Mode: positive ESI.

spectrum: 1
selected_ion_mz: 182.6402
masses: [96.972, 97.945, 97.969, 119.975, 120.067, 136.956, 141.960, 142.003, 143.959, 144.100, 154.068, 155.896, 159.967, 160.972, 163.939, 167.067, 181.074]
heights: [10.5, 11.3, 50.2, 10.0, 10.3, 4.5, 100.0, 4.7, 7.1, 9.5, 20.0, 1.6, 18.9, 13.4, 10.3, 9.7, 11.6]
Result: Reads as inorganic or metal-containing ion. Estimated probability 0.65. Observed at 76 s.

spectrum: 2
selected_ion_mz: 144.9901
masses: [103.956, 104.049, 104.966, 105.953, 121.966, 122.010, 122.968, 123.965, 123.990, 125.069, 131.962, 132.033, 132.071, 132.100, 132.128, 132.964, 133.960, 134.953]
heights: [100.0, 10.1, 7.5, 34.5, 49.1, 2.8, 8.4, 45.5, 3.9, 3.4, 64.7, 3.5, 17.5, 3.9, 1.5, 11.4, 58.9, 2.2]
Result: Reads as inorganic or metal-containing ion. Estimated probability 0.80. Observed at 514 s.

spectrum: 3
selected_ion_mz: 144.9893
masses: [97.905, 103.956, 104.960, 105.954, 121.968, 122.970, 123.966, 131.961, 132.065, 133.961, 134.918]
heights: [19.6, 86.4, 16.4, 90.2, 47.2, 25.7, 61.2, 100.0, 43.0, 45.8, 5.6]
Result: Reads as inorganic or metal-containing ion. Estimated probability 0.80. Observed at 600 s.

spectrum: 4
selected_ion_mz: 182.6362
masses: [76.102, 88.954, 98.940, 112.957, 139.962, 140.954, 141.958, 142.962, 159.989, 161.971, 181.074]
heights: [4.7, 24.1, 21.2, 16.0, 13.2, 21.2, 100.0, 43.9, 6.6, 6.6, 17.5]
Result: Reads as inorganic or metal-containing ion. Estimated probability 0.65. Observed at 105 s.

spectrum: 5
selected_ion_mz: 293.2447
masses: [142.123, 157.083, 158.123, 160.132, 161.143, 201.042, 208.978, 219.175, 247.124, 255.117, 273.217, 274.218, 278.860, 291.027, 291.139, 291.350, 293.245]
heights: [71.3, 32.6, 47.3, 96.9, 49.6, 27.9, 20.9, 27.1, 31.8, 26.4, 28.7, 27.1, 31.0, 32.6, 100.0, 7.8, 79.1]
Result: Composition C14H33N2O4+; not identified further. Observed at 27 s.

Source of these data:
Organism listed for the study: Homo sapiens
MS platform: maXis
Preparation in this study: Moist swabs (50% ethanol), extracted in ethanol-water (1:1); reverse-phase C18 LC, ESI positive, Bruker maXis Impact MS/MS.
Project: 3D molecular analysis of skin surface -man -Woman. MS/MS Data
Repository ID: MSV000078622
